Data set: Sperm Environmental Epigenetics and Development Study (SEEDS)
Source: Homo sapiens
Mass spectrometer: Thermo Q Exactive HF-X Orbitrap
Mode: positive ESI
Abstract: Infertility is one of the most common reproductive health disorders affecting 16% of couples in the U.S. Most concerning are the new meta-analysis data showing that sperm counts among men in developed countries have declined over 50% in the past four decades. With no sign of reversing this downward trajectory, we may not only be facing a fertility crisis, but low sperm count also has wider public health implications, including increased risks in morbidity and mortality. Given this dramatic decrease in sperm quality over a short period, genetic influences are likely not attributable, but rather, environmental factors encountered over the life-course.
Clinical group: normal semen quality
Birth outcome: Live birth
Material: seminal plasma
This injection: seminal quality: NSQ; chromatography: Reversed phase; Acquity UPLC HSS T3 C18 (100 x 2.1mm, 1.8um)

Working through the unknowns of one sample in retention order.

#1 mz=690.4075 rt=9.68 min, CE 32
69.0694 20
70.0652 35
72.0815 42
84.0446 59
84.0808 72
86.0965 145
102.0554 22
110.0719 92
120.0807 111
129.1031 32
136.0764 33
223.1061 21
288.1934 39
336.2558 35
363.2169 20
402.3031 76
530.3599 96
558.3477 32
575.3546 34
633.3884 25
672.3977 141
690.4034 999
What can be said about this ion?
Precursor loses H2O to 672.3977. By mass alone: 136.0764 C8H10NO+, 120.0807 C8H10N+, 102.0554 C4H8NO2+, 86.0965 C5H12N+, 84.0808 C5H10N+, 84.0446 C4H6NO+, 70.0652 C4H8N+, 69.0694 C5H9+. Possible markers: 136.0764 (tyrosine immonium), 120.0807 (phenylalanine immonium), 86.0965 (leucine or isoleucine immonium). The spectrum may be mixed.

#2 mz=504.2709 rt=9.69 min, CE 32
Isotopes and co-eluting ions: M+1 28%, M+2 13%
70.9466 52
84.0806 86 C5H10N+
95.0607 169 C5H7N2+
110.0717 410 C5H8N3+
136.0743 59
152.0573 148 C7H8N2O2+•
156.0771 381 C6H10N3O2+
214.0976 134 C12H12N3O+
226.7681 62
324.1729 143 C21H24O3+•
330.1769 73
342.1823 289 C19H24N3O3+
348.1819 102 C19H26NO5+
386.1765 83 C25H24NO3+
390.2311 80 C25H30N2O2+•
424.2604 184 C25H34N3O3+ (CH4O4 lost)
442.2696 101 C25H36N3O4+ (CH2O3 lost)
460.2785 89
486.2624 235
504.2711 999 C26H38N3O7+ precursor
What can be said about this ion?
Ion formula probably C26H38N3O7+.

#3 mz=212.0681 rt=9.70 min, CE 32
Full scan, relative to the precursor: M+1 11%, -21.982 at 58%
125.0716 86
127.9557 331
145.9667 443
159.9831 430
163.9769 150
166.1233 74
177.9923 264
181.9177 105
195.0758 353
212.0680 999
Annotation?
By mass alone: 125.0716 C6H9N2O+.

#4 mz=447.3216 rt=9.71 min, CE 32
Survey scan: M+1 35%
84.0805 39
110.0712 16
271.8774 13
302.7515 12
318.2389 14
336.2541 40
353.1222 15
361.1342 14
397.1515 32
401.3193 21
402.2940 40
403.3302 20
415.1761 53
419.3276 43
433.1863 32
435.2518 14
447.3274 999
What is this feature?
Precursor loses CO to 419.3276. By mass alone: 110.0712 C5H8N3+, 84.0805 C5H10N+. Possible markers: 110.0712 (histidine immonium), 84.0805 (lysine or pipecolate immonium).

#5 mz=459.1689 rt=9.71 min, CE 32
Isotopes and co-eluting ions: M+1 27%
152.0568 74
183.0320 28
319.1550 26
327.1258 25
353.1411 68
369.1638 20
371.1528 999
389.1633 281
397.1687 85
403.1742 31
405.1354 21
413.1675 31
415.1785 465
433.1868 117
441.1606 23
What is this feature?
Precursor loses CO2 to 415.1785. Tentative formulas, best first: C21H31O9S+, score 0.16.

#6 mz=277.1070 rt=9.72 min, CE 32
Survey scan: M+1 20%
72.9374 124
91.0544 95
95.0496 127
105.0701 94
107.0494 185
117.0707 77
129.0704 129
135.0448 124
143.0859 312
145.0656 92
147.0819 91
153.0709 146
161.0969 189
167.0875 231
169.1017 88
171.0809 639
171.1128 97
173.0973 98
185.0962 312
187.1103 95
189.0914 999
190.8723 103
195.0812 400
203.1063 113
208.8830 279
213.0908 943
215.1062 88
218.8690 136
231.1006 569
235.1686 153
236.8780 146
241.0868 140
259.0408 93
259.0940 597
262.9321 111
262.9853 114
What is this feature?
Precursor loses 2 H2O to 241.0868, CH2O2 to 231.1006, CH2O2 + H2O to 213.0908, C2H2O3 to 203.1063. Tentative formulas, best first: C15H17O5+, score 0.95. The first would be C15H16O5 as [M+H]+. If C15H17O5+: fragments: 241.0868 C15H13O3+, 215.1062 C14H15O2+, 213.0908 C14H13O2+, 203.1063 C13H15O2+, 195.0812 C14H11O+, 189.0914 C12H13O2+, 185.0962 C13H13O+, 171.0809 C12H11O+, 169.1017 C13H13+, 161.0969 C11H13O+, 153.0709 C12H9+, 145.0656 C10H9O+, 143.0859 C11H11+, 135.0448 C8H7O2+, 129.0704 C10H9+, 117.0707 C9H9+, 107.0494 C7H7O+, 105.0701 C8H9+, 95.0496 C6H7O+, 91.0544 C7H7+. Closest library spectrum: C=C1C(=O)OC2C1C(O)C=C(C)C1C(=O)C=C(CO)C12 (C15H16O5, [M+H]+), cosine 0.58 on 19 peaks; too weak to name it.

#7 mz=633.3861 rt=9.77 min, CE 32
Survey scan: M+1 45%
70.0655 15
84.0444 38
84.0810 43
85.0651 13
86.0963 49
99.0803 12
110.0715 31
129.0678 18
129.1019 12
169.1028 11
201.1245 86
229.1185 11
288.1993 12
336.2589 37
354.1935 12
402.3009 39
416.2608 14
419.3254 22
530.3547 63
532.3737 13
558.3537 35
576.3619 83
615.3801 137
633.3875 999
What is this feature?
Precursor loses C2H5NO2 to 558.3537. By mass alone: 110.0715 C5H8N3+, 99.0803 C6H11O+, 86.0963 C5H12N+, 85.0651 C5H9O+, 84.0810 C5H10N+, 84.0444 C4H6NO+, 70.0655 C4H8N+. Possible markers: 110.0715 (histidine immonium), 86.0963 (leucine or isoleucine immonium), 84.0810 (lysine or pipecolate immonium).

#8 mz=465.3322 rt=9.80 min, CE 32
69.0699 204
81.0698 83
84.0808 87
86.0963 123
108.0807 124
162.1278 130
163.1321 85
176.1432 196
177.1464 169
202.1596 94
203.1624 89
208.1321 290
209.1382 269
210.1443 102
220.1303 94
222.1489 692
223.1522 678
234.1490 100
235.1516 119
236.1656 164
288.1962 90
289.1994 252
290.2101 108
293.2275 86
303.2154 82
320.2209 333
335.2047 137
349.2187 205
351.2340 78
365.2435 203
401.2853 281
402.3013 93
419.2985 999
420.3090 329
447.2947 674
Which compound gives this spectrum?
By mass alone: 162.1278 C11H16N+, 108.0807 C7H10N+, 86.0963 C5H12N+, 84.0808 C5H10N+, 81.0698 C6H9+, 69.0699 C5H9+. The spectrum may be mixed.

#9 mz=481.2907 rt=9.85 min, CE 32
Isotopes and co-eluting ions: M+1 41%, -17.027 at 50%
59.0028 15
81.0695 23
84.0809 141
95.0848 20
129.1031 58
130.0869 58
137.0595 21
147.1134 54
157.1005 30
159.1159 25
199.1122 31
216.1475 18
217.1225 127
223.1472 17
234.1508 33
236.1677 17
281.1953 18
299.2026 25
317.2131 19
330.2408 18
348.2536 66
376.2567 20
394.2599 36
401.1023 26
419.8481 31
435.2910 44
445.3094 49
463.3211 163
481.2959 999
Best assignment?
By mass alone: 147.1134 C6H15N2O2+, 130.0869 C6H12NO2+, 84.0809 C5H10N+, 81.0695 C6H9+. Possible markers: 84.0809 (lysine or pipecolate immonium).

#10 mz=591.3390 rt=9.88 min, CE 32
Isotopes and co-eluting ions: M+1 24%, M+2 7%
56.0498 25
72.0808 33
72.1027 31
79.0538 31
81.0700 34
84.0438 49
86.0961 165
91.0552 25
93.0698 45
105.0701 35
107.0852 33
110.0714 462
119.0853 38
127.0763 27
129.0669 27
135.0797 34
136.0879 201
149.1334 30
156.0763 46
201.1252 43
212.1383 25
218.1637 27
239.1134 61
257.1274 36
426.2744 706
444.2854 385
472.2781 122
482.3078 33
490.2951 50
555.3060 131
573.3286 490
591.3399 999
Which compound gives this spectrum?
Precursor loses H2O to 573.3286. By mass alone: 156.0763 C6H10N3O2+, 119.0853 C9H11+, 110.0714 C5H8N3+, 105.0701 C8H9+, 93.0698 C7H9+, 86.0961 C5H12N+. Possible markers: 110.0714 (histidine immonium), 86.0961 (leucine or isoleucine immonium). Tentative formulas, best first: C30H47N4O8+, score 0.47.

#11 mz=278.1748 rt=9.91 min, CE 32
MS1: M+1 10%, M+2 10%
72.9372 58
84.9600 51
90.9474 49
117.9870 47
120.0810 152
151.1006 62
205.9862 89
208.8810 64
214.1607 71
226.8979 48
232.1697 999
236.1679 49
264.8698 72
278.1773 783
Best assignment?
Precursor loses CH2O2 to 232.1697. Tentative formulas, best first: C16H24NO3+, score 0.59. The first would be C16H23NO3 as [M+H]+. If C16H24NO3+: fragments: 232.1697 C15H22NO+, 120.0810 C8H10N+.

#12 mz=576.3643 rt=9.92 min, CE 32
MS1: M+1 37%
64.0360 34
64.0446 11
71.0858 9 C5H11+
84.0443 23 C4H6NO+
84.0809 39 C5H10N+
86.0965 13 C5H12N+
99.0806 7 C6H11O+
105.0707 6
110.0718 6 C5H8N3+
130.0863 7 C6H12NO2+
144.0787 8
145.1012 6
159.1177 7 C12H15+
222.1488 16 C13H20NO2+
236.1647 15 C14H22NO2+
288.1944 15
304.2039 9
317.2241 9
318.2402 17
336.2528 85 C20H34NO3+
348.1937 7
401.3191 7 C30H41+
402.2998 35 C25H40NO3+
418.2709 11 C23H36N3O4+
419.3273 67 C25H43N2O3+
420.3111 46 C25H42NO4+
431.3347 13
462.2526 14
465.3336 15 C26H45N2O5+
476.2795 10 C30H38NO4+
514.3607 9
530.3581 20 C30H48N3O5+ (CH2O2 lost)
532.3720 27
558.3546 145 C31H48N3O6+ (H2O lost)
576.3649 999 C31H50N3O7+ precursor
Best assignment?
Ion formula probably C31H50N3O7+.

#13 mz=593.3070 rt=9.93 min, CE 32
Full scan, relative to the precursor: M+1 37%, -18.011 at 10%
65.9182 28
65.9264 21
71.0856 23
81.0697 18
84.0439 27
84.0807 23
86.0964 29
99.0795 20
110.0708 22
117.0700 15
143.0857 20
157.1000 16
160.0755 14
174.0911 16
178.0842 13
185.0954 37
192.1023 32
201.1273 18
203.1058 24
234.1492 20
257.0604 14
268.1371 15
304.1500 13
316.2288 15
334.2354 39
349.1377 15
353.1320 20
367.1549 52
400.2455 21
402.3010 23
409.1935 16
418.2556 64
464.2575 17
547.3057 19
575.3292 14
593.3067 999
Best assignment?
By mass alone: 143.0857 C11H11+, 117.0700 C9H9+, 110.0708 C5H8N3+, 86.0964 C5H12N+, 84.0807 C5H10N+, 84.0439 C4H6NO+, 81.0697 C6H9+, 71.0856 C5H11+. Possible markers: 110.0708 (histidine immonium), 86.0964 (leucine or isoleucine immonium), 84.0807 (lysine or pipecolate immonium).

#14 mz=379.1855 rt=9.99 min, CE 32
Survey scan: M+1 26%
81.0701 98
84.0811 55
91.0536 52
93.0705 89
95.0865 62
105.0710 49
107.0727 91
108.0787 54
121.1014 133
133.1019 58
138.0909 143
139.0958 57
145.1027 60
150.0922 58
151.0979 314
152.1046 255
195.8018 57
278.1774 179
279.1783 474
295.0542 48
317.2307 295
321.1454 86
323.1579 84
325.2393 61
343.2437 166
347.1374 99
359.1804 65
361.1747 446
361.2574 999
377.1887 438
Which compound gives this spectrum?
Precursor loses H2O to 361.1747. By mass alone: 151.0979 C7H11N4+, 121.1014 C9H13+, 93.0705 C7H9+, 84.0811 C5H10N+, 81.0701 C6H9+.

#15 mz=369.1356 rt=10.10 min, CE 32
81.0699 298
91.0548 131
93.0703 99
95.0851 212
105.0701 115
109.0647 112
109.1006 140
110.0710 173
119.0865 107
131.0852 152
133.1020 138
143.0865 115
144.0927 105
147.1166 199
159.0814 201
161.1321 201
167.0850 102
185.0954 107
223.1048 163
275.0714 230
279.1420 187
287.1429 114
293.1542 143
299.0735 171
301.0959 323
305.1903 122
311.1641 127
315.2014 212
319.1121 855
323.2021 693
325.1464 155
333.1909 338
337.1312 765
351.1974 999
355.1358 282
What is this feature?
By mass alone: 161.1321 C12H17+, 147.1166 C11H15+, 131.0852 C10H11+, 110.0710 C5H8N3+, 109.1006 C8H13+, 109.0647 C7H9O+, 105.0701 C8H9+, 95.0851 C7H11+, 93.0703 C7H9+, 91.0548 C7H7+, 81.0699 C6H9+. Possible markers: 110.0710 (histidine immonium). The spectrum may be mixed.

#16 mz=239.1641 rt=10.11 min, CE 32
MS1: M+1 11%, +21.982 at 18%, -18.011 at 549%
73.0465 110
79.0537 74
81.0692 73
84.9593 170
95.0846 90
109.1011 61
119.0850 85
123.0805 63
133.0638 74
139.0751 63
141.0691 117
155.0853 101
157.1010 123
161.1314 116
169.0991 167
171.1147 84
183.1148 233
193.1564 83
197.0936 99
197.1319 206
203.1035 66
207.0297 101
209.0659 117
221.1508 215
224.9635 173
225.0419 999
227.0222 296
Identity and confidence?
Ion formula probably C14H23O3+.
